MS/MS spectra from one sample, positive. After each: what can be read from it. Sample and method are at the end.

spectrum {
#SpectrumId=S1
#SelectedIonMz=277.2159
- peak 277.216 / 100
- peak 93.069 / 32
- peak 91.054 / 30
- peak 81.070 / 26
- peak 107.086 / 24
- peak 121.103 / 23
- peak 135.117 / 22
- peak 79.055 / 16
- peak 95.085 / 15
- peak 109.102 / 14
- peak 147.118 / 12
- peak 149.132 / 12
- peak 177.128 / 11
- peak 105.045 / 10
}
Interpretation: The ion is C18H29O2+. Class: Fatty Acyls. Observed at 493 s.
Assigned peaks: 277.216 = C18H29O2+ precursor; 177.128 = C12H17O+; 149.132 = C11H17+; 147.118 = C11H15+; 135.117 = C10H15+; 121.103 = C9H13+; 109.102 = C8H13+; 107.086 = C8H11+; 95.085 = C7H11+; 91.054 = C7H7+; 81.070 = C6H9+; 79.055 = C6H7+

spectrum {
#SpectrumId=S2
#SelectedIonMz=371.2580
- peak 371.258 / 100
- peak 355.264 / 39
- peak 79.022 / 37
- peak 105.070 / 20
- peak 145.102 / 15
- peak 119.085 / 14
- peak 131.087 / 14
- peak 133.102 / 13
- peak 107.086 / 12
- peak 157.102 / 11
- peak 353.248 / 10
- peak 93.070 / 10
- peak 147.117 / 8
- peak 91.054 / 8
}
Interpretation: Neutral losses: H2O to 353.248. Small ions: 157.102 C12H13+, 147.117 C11H15+, 145.102 C11H13+, 133.102 C10H13+, 131.087 C10H11+, 119.085 C9H11+, 107.086 C8H11+, 105.070 C8H9+, 93.070 C7H9+, 91.054 C7H7+. Commonly read as 91.054 (benzyl or tropylium), though other structures fit. Observed at 495 s.

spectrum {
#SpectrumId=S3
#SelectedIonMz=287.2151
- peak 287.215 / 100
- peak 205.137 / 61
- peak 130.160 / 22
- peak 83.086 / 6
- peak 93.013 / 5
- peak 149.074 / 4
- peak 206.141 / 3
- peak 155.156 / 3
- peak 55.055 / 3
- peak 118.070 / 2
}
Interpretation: Ranked ion formulas (unconfirmed): C15H31N2OS+ (80% of fragment height). Top candidate: [M+H]+ of C15H30N2OS. Assuming C15H31N2OS+: main product ions: 205.137 C9H21N2OS+, 155.156 C9H19N2+, 149.074 C5H13N2OS+, 130.160 C8H20N+, 83.086 C6H11+, 55.055 C4H7+. Observed at 496 s.

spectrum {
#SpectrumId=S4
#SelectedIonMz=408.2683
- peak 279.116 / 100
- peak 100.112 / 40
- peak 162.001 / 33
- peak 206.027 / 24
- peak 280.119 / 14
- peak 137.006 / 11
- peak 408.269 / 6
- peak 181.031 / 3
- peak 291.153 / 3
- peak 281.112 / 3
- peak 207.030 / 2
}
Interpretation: Ranked ion formulas (unconfirmed): C22H38N3O2S+ (80% of fragment height). Top candidate: [M+H]+ of C22H37N3O2S. Assuming C22H38N3O2S+: peaks explained: 279.116 C14H19N2O2S+, 206.027 C10H8NO2S+, 137.006 C7H5OS+, 100.112 C6H14N+. Observed at 497 s.

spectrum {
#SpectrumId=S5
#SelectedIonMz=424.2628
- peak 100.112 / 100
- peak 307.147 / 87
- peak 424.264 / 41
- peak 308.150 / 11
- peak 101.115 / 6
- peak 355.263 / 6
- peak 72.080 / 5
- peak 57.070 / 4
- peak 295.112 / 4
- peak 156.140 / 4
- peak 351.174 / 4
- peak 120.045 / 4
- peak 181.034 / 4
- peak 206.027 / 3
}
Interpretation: Small ions: 100.112 C6H14N+. Ranked ion formulas (unconfirmed): C22H38N3O3S+ (76% of fragment height). Observed at 501 s.

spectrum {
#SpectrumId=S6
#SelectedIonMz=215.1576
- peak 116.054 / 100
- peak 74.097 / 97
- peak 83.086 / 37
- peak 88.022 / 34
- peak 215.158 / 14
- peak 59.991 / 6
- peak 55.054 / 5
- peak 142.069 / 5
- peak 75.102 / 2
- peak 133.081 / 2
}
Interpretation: Likely 3-cyclohexyl-1,1-diethylthiourea, CCN(CC)C(=S)NC1CCCCC1 (C11H22N2S, [M+H]+). Class: Thioureas. Observed at 505 s.
Assigned peaks: 215.158 = C11H23N2S+ precursor; 142.069 = C7H12NS+ (piece *C(=S)NC1CCCCC1); 116.054 = C5H10NS+ (piece *C(=S)N(CC)CC); 88.022 = C3H6NS+; 83.086 = C6H11+ (piece *C1CCCCC1); 74.097 = C4H12N+ (piece *N(CC)CC); 59.991 = CH2NS+; 55.054 = C4H7+
Ranked candidates for C11H22N2S [M+H]+: 3-cyclohexyl-1,1-diethylthiourea, CCN(CC)C(=S)NC1CCCCC1, p=76%; none of these, p=24%

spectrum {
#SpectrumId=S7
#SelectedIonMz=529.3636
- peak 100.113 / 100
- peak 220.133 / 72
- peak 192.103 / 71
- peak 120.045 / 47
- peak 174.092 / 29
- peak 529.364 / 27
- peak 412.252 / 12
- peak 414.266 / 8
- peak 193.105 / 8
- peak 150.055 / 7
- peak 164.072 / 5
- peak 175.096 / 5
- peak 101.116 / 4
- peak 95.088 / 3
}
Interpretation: Best ion formula, uncertain: C31H49N2O5+. Observed at 508 s.
Assigned peaks: 529.364 = C31H49N2O5+ precursor; 414.266 = C25H36NO4+; 220.133 = C13H18NO2+; 192.103 = C11H14NO2+; 174.092 = C11H12NO+; 164.072 = C9H10NO2+; 150.055 = C8H8NO2+; 120.045 = C7H6NO+; 100.113 = C6H14N+

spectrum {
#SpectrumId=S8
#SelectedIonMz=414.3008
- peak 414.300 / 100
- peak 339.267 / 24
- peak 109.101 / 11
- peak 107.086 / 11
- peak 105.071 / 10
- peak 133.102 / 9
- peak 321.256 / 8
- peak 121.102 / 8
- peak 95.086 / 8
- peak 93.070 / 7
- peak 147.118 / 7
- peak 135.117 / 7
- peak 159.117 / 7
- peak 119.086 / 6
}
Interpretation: The ion is C26H40NO3+. Class: Steroids and steroid derivatives. May be an in-source fragment. Observed at 510 s.
Assigned peaks: 414.300 = C26H40NO3+ precursor; 159.117 = C12H15+; 147.118 = C11H15+; 135.117 = C10H15+; 133.102 = C10H13+; 121.102 = C9H13+; 119.086 = C9H11+; 109.101 = C8H13+; 107.086 = C8H11+; 105.071 = C8H9+; 95.086 = C7H11+; 93.070 = C7H9+

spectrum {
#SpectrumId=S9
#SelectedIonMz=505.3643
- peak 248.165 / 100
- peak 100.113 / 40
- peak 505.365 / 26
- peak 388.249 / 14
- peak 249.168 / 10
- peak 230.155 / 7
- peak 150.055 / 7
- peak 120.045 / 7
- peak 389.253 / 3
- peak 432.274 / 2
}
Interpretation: Ranked ion formulas (unconfirmed): C29H49N2O5+ (80% of fragment height). Assuming C29H49N2O5+: fragment formulas: 388.249 C23H34NO4+, 248.165 C15H22NO2+, 230.155 C15H20NO+, 150.055 C8H8NO2+, 120.045 C7H6NO+, 100.113 C6H14N+. Observed at 511 s.

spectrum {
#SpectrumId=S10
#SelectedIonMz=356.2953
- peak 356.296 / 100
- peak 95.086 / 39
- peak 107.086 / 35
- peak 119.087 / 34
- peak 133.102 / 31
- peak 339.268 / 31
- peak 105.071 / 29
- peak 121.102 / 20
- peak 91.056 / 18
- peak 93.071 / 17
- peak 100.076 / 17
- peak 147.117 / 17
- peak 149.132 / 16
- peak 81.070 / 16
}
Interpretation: Ion C24H38NO+, likely [M+H-2H2O]+ of C24H41NO3; structure open. Class: Steroids and steroid derivatives. Observed at 513 s.
Assigned peaks: 356.296 = C24H38NO+ precursor; 339.268 = C24H35O+ (loss of NH3); 149.132 = C11H17+; 147.117 = C11H15+; 133.102 = C10H13+; 121.102 = C9H13+; 119.087 = C9H11+; 107.086 = C8H11+; 105.071 = C8H9+; 100.076 = C5H10NO+; 95.086 = C7H11+; 81.070 = C6H9+
Ranked candidates: CC(CCC(N)=O)C1CCC2C3CC(O)C4CC(O)CCC4(C)C3CCC12C as [M+H-2H2O]+ (in silico), p=8%; CC(CCC(N)=O)C1CCC2C3C(O)CC4CC(O)CCC4(C)C3CCC12C as [M+H-2H2O]+, p=4%; CC(CCC(N)=O)C1CCC2C3CC=C4CC(O)CCC4(C)C3CCC12C as [M+H-H2O]+, p=3%; none of these, p=85%

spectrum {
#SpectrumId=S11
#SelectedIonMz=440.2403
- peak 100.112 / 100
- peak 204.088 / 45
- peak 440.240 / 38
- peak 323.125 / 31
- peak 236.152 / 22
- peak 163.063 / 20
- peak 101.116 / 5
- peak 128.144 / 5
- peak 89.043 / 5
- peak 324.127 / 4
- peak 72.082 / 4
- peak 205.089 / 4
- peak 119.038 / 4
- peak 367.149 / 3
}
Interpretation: Small ions: 128.144 C8H18N+, 100.112 C6H14N+. Observed at 516 s.

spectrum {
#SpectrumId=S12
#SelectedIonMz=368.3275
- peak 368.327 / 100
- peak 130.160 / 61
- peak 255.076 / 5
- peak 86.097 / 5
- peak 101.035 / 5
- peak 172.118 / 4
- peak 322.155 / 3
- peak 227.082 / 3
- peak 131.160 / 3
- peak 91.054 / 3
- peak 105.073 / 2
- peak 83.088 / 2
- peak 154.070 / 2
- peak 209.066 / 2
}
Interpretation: Small ions: 130.160 C8H20N+, 101.035 C3H5N2O2+, 86.097 C5H12N+. Ranked ion formulas (unconfirmed): C21H42N3O2+ (40% of fragment height). Observed at 517 s.

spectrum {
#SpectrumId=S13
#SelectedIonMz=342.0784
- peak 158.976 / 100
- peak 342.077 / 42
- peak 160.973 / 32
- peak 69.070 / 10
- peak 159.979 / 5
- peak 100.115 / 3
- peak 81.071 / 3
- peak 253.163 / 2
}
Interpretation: Likely Propiconazole, CCCC1COC(Cn2cncn2)(c2ccc(Cl)cc2Cl)O1 (C15H17Cl2N3O2, [M+H]+). Class: Benzene and substituted derivatives. Observed at 517 s.
Assigned peaks: 342.077 = C15H18Cl2N3O2+ precursor; 158.976 = C7H5Cl2+; 69.070 = C5H9+
Ranked candidates for C15H17Cl2N3O2 [M+H]+: Propiconazole, CCCC1COC(Cn2cncn2)(c2ccc(Cl)cc2Cl)O1, p=89%; none of these, p=11%

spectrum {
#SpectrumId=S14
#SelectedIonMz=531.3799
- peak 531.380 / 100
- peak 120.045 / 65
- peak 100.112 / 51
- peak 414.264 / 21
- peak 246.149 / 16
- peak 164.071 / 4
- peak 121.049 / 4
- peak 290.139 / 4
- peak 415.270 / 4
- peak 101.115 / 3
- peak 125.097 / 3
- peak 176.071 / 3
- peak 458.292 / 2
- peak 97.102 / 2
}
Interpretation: Ion C31H51N2O5+, likely [M+H]+ of C31H50N2O5; structure open. Class: Benzene and substituted derivatives. Observed at 518 s.
Assigned peaks: 531.380 = C31H51N2O5+ precursor; 414.264 = C25H36NO4+; 290.139 = C16H20NO4+; 246.149 = C15H20NO2+; 164.071 = C9H10NO2+; 125.097 = C8H13O+; 120.045 = C7H6NO+; 100.112 = C6H14N+

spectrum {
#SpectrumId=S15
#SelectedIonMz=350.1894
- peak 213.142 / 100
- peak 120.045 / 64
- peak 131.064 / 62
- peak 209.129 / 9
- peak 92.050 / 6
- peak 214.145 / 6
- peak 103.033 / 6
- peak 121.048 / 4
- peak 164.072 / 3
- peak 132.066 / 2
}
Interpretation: Ranked ion formulas (unconfirmed): C18H28N3O2S+ (79% of fragment height). Top candidate: [M+H]+ of C18H27N3O2S. Assuming C18H28N3O2S+: fragments: 213.142 C11H21N2S+, 209.129 C11H17N2O2+, 131.064 C5H11N2S+, 120.045 C7H6NO+, 103.033 C3H7N2S+, 92.050 C6H6N+. Observed at 519 s.

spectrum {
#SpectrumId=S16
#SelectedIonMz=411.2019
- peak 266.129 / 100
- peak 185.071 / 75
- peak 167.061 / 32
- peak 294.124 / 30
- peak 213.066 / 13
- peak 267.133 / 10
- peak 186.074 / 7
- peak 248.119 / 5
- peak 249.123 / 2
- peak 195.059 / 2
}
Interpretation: [M+H]+ of C22H26N4O4; probably CC(C)C(NC(=O)C(NC(=O)c1cc2c(cn1)[nH]c1ccccc12)C(C)C)C(=O)O or a near isomer. Class: Carboxylic acids and derivatives. Observed at 519 s.
Assigned peaks: 294.124 = C17H16N3O2+; 266.129 = C16H16N3O+; 248.119 = C16H14N3+; 213.066 = C12H9N2O2+; 185.071 = C11H9N2O+; 167.061 = C11H7N2+
Ranked candidates for C22H26N4O4 [M+H]+: CC(C)C(NC(=O)C(NC(=O)c1cc2c(cn1)[nH]c1ccccc12)C(C)C)C(=O)O, p=74%; none of these, p=26%

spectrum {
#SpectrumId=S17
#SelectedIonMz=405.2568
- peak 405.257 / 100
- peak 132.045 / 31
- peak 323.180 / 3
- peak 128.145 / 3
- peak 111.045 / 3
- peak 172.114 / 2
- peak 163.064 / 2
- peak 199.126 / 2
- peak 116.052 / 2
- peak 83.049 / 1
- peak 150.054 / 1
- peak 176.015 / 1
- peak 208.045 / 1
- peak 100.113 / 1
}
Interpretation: Best ion formula, uncertain: C23H37N2O2S+. Observed at 519 s.
Assigned peaks: 405.257 = C23H37N2O2S+ precursor; 323.180 = C17H27N2O2S+ (loss of C6H10); 199.126 = C10H19N2S+; 132.045 = C8H6NO+; 111.045 = C6H7O2+; 83.049 = C5H7O+

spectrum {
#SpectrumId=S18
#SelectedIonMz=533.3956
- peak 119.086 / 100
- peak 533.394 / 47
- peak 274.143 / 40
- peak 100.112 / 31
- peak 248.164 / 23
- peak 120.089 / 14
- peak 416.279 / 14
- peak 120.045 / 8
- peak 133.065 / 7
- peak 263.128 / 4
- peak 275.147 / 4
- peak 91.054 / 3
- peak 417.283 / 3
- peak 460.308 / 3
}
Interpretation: Ion C31H53N2O5+, likely [M+H]+ of C31H52N2O5; structure open. This scan alone may not settle the call. Observed at 528 s.
Assigned peaks: 533.394 = C31H53N2O5+ precursor; 416.279 = C25H38NO4+; 274.143 = C16H20NO3+; 263.128 = C15H19O4+; 248.164 = C15H22NO2+; 133.065 = C9H9O+; 120.045 = C7H6NO+; 119.086 = C9H11+; 100.112 = C6H14N+

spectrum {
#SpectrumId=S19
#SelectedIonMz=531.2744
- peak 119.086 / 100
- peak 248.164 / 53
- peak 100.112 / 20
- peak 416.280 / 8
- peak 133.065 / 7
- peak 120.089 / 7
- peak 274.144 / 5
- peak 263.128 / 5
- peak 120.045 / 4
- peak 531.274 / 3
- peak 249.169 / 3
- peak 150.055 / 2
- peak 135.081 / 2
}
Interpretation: Small ions: 119.086 C9H11+, 100.112 C6H14N+. Observed at 529 s.

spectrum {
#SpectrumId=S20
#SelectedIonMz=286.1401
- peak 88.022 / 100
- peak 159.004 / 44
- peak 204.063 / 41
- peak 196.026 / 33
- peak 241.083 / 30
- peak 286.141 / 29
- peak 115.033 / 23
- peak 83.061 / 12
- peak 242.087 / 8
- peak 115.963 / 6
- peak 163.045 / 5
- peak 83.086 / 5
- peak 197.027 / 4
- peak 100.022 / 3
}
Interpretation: Ion C13H24N3S2+, likely [M+H]+ of C13H23N3S2; structure open. Observed at 531 s.
Assigned peaks: 286.141 = C13H24N3S2+ precursor; 241.083 = C11H17N2S2+ (loss of C2H7N); 204.063 = C7H14N3S2+ (loss of C6H10); 159.004 = C5H7N2S2+; 115.963 = C3H2NS2+; 115.033 = C4H7N2S+; 88.022 = C3H6NS+; 83.086 = C6H11+; 83.061 = C4H7N2+
Ranked candidates for C13H23N3S2 [M+H]+: CN(C)C(=S)C(=NC1CCCCC1)C(=S)N(C)C (in silico), p=19%; none of these, p=81%

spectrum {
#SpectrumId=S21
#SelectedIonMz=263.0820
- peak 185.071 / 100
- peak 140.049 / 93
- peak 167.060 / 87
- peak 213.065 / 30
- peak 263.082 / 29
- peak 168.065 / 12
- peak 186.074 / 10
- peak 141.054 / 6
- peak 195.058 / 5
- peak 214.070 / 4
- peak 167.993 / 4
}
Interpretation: The ion is C16H11N2O2+. Observed at 534 s.
Assigned peaks: 263.082 = C16H11N2O2+ precursor; 167.060 = C11H7N2+ (loss of C5H4O2); 140.049 = C10H6N+

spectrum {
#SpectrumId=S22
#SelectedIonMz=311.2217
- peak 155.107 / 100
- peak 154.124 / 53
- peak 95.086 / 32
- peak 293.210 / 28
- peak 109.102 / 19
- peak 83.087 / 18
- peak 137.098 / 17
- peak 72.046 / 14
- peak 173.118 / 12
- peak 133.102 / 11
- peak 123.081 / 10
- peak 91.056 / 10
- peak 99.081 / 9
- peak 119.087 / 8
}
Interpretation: Best ion formula, uncertain: C18H31O4+. This spectrum alone may not be enough to confirm it. Observed at 538 s.
Assigned peaks: 293.210 = C18H29O3+ (loss of H2O); 173.118 = C9H17O3+; 155.107 = C9H15O2+; 133.102 = C10H13+; 123.081 = C8H11O+; 109.102 = C8H13+; 99.081 = C6H11O+; 95.086 = C7H11+; 83.087 = C6H11+

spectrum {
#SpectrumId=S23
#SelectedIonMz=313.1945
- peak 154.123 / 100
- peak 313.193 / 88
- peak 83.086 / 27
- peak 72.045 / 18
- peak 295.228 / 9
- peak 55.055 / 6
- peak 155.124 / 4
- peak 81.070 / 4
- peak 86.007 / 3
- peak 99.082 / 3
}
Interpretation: Small ions: 83.086 C6H11+, 72.045 C3H6NO+, 55.055 C4H7+. Ranked ion formulas (unconfirmed): C16H29N2O2S+ (79% of fragment height). Observed at 540 s.

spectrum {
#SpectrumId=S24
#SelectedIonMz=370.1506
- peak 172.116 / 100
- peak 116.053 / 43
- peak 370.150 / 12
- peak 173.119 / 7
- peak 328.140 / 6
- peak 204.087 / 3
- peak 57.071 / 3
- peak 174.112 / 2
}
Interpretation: Ion C18H28NO3S2+, likely [M+H]+ of C18H27NO3S2; structure open. Observed at 555 s.
Assigned peaks: 370.150 = C18H28NO3S2+ precursor; 328.140 = C16H26NO2S2+ (loss of C2H2O); 172.116 = C9H18NS+; 116.053 = C5H10NS+

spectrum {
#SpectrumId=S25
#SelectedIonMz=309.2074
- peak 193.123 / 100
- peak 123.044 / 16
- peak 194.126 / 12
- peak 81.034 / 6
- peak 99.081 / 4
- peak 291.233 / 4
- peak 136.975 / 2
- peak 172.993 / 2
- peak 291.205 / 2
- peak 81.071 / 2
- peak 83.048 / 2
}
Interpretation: Ion C18H29O4+, likely [M+H]+ of C18H28O4; structure open. Observed at 562 s.
Assigned peaks: 193.123 = C12H17O2+; 123.044 = C7H7O2+; 99.081 = C6H11O+; 81.034 = C5H5O+

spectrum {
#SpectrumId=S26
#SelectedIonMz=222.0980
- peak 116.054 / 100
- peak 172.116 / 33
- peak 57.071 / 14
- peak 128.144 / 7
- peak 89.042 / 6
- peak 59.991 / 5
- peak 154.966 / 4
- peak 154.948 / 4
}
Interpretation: Tentatively hydroxy N,N-dibutylcarbamodithioate, CCCCN(CCCC)C(=S)SO (C9H19NOS2, [M+H]+). Class: Organonitrogen compounds. Observed at 563 s.
Assigned peaks: 172.116 = C9H18NS+ (loss of H2OS); 128.144 = C8H18N+ (loss of CH2OS2); 116.054 = C5H10NS+; 89.042 = C4H9S+; 59.991 = CH2NS+; 57.071 = C4H9+
Ranked candidates for C9H19NOS2 [M+H]+: hydroxy N,N-dibutylcarbamodithioate, CCCCN(CCCC)C(=S)SO, p=59%; none of these, p=41%

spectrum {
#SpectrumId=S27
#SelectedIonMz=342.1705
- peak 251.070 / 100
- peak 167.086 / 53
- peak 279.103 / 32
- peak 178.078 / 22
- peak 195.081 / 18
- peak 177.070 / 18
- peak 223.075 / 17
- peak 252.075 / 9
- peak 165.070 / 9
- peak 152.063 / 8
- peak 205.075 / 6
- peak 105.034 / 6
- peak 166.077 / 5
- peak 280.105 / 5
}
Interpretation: Ion C20H24NO4+, likely [M+NH4]+ of C20H20O4; structure open. Observed at 565 s.
Assigned peaks: 279.103 = C18H15O3+ (loss of C2H9NO); 223.075 = C15H11O2+; 195.081 = C14H11O+; 178.078 = C14H10+•; 177.070 = C14H9+; 167.086 = C13H11+; 165.070 = C13H9+; 105.034 = C7H5O+

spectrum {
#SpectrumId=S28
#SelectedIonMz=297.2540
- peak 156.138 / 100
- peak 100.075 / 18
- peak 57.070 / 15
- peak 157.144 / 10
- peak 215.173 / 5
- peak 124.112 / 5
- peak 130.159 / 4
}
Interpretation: Ranked ion formulas (unconfirmed): C17H33N2O2+ (73% of fragment height). Assuming C17H33N2O2+: assigned ions: 156.138 C9H18NO+, 130.159 C8H20N+, 124.112 C8H14N+, 100.075 C5H10NO+, 57.070 C4H9+. Observed at 566 s.

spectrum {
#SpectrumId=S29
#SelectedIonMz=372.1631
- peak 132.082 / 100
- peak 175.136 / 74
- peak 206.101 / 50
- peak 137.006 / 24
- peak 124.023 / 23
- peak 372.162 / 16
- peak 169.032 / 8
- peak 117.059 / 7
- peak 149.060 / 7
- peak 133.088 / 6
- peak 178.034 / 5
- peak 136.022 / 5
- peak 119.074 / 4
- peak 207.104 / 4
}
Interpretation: Ion C21H26NO3S+, likely [M+H]+ of C21H25NO3S; structure open. Observed at 569 s.
Assigned peaks: 372.162 = C21H26NO3S+ precursor; 206.101 = C12H16NS+; 178.034 = C9H8NOS+; 175.136 = C12H17N+•; 169.032 = C8H9O2S+; 149.060 = C9H9O2+; 137.006 = C7H5OS+; 136.022 = C7H6NS+; 132.082 = C9H10N+; 124.023 = C6H6NS+

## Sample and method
MS platform: ESI-qQTOF Impact II
Extract: ethyl acetate crude extract
Run type: medium control
Medium: A1
Method: positive mode UPLC-MS/MS
Project: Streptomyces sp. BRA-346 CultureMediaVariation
